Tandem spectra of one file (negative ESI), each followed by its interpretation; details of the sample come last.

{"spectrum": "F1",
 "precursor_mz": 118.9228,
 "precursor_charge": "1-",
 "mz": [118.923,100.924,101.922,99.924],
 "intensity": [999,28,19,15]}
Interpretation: Likely inorganic or metal-containing ion. Estimated probability 0.80. Elutes at 5.0 min. CE 21.5.

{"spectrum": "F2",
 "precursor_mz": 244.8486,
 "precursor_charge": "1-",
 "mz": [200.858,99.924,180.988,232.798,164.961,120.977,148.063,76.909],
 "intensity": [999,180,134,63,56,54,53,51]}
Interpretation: Likely inorganic or metal-containing ion. A better scan would help confirm this. Estimated probability 0.78. Elutes at 5.0 min. CE 21.5.

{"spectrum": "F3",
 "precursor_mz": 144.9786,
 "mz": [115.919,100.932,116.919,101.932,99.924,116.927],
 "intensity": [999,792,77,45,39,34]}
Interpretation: Likely inorganic or metal-containing ion. Estimated probability 0.80. The spectrum may be mixed. Elutes at 5.1 min. CE 21.5.

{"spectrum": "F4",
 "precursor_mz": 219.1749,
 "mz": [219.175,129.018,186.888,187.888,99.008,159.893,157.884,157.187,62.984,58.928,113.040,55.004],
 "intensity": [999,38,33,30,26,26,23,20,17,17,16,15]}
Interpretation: Ion formula probably C15H23O-. A better scan would help confirm this. Elutes at 5.1 min. CE 21.5.

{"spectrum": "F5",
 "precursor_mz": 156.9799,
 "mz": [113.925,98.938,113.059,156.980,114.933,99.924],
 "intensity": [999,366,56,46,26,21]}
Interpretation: Likely inorganic or metal-containing ion. Estimated probability 0.80. Elutes at 5.1 min. CE 21.5.

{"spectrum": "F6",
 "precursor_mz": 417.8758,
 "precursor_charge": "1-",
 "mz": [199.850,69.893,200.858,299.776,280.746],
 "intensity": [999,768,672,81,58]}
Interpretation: Likely inorganic or metal-containing ion. Estimated probability 0.80. Elutes at 5.1 min. CE 21.5.

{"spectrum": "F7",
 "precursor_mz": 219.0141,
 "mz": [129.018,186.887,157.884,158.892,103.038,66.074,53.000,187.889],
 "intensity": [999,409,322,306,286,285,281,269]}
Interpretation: Likely inorganic or metal-containing ion. A better scan would help confirm this. Estimated probability 0.78. The spectrum may be mixed. Elutes at 5.1 min. CE 21.5.

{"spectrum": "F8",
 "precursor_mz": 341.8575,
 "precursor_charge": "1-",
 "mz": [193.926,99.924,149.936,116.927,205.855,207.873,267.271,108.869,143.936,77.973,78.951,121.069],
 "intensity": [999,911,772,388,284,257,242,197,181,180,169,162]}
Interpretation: Likely inorganic or metal-containing ion. Estimated probability 0.80. Elutes at 5.1 min. CE 21.5.

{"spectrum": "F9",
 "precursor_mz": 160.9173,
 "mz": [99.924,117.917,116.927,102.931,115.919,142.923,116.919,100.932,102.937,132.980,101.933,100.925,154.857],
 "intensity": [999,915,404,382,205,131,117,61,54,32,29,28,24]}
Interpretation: Likely inorganic or metal-containing ion. Estimated probability 0.80. The spectrum may be mixed. Elutes at 5.1 min. CE 21.5.

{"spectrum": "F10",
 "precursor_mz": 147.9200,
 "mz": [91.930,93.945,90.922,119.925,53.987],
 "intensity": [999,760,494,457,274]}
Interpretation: Likely inorganic or metal-containing ion. Estimated probability 0.80. Elutes at 5.1 min. CE 21.5.

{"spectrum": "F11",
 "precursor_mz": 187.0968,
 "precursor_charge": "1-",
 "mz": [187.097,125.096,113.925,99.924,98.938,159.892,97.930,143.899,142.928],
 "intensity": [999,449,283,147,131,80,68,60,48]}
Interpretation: Likely inorganic or metal-containing ion. A better scan would help confirm this. Estimated probability 0.78. Elutes at 5.1 min. CE 21.5.

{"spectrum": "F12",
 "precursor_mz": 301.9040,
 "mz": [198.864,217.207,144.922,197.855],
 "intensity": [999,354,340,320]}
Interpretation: Likely inorganic or metal-containing ion. Estimated probability 0.65. Elutes at 5.1 min. CE 21.5.

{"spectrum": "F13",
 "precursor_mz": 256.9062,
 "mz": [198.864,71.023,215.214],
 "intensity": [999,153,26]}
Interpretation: Likely inorganic or metal-containing ion. A better scan would help confirm this. Estimated probability 0.78. Elutes at 5.1 min. CE 21.5.

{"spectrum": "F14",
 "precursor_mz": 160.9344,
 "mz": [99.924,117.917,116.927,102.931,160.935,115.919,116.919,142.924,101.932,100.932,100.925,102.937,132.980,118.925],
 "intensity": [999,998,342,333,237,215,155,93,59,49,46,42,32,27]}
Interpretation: Likely inorganic or metal-containing ion. Estimated probability 0.80. The spectrum may be mixed. Elutes at 5.1 min. CE 21.5.

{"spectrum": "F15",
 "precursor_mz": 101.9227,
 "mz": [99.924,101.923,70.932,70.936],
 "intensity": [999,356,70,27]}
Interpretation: Likely inorganic or metal-containing ion. A better scan would help confirm this. Estimated probability 0.78. The spectrum may be mixed. Elutes at 5.1 min. CE 21.5.

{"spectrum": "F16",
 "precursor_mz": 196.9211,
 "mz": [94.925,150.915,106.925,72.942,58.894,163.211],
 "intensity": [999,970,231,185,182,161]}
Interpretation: Likely inorganic or metal-containing ion. A better scan would help confirm this. Estimated probability 0.78. Elutes at 5.1 min. CE 21.5.

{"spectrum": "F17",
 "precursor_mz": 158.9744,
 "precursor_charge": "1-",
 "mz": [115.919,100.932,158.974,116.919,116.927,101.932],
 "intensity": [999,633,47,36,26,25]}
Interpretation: Likely inorganic or metal-containing ion. Estimated probability 0.80. Elutes at 5.1 min. CE 21.5.

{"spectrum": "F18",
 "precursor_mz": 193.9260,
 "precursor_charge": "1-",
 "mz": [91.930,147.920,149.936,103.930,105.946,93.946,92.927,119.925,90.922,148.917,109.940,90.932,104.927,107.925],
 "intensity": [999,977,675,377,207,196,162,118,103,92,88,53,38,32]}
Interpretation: Likely inorganic or metal-containing ion. Estimated probability 0.80. Elutes at 5.2 min. CE 21.5.

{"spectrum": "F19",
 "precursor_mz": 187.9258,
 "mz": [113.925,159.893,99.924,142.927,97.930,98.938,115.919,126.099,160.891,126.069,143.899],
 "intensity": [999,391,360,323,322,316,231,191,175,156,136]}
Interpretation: Likely inorganic or metal-containing ion. Estimated probability 0.80. Elutes at 5.2 min. CE 21.5.

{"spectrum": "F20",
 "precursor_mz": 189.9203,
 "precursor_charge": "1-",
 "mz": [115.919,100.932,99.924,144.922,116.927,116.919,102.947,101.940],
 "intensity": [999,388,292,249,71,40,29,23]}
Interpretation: Likely inorganic or metal-containing ion. Estimated probability 0.80. Elutes at 5.2 min. CE 21.5.

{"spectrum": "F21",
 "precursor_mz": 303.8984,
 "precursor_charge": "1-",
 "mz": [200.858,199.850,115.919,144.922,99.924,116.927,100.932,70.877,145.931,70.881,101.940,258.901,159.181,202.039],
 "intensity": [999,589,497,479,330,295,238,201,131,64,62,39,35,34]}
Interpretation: Likely inorganic or metal-containing ion. Estimated probability 0.80. Elutes at 5.2 min. CE 21.5.

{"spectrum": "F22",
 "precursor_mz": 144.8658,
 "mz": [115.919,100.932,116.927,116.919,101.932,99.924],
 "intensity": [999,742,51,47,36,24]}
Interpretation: Likely inorganic or metal-containing ion. Estimated probability 0.80. The spectrum may be mixed. Elutes at 5.2 min. CE 21.5.

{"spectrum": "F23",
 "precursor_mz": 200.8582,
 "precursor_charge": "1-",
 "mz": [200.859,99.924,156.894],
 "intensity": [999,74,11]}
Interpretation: Likely inorganic or metal-containing ion. A better scan would help confirm this. Estimated probability 0.78. Elutes at 5.2 min. CE 21.5.

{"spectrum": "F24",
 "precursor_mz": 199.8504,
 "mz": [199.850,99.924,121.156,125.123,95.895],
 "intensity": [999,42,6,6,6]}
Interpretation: Likely inorganic or metal-containing ion. Estimated probability 0.65. Elutes at 5.2 min. CE 21.5.

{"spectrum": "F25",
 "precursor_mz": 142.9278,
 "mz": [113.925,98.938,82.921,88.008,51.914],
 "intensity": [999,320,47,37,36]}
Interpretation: Likely inorganic or metal-containing ion. Estimated probability 0.65. Elutes at 5.2 min. CE 21.5.

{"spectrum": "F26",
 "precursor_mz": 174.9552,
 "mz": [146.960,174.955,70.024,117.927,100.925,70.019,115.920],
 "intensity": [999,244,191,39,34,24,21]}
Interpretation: Likely inorganic or metal-containing ion. Estimated probability 0.80. Elutes at 5.2 min. CE 21.5.

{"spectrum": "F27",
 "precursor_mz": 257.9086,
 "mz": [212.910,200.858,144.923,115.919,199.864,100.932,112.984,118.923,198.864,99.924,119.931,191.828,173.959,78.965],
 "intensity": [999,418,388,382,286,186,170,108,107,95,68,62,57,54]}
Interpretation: Likely inorganic or metal-containing ion. Estimated probability 0.80. Elutes at 5.2 min. CE 21.5.

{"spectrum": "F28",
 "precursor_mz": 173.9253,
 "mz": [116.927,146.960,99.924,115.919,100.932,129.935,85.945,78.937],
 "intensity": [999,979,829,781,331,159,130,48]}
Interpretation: Likely inorganic or metal-containing ion. Estimated probability 0.80. Elutes at 5.2 min. CE 21.5.

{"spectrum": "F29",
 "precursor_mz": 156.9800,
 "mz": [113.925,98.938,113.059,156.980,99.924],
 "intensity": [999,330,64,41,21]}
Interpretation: Likely inorganic or metal-containing ion. Estimated probability 0.80. Elutes at 5.2 min. CE 21.5.

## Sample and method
Source: Solanum lycopersicum
Instrument: Thermo Q Exactive Plus Orbitrap
Sample metadata: material: roots; strain: Moneymaker; extract: isopropanol/chloroform/methanol lipid extraction; treatment: hypoxia (48 h waterlogging); method: C30 reversed phase, negative mode; chromatography: Reversed phase; Thermo Accucore C30 (150 x 2.1mm,2.6um)
Title: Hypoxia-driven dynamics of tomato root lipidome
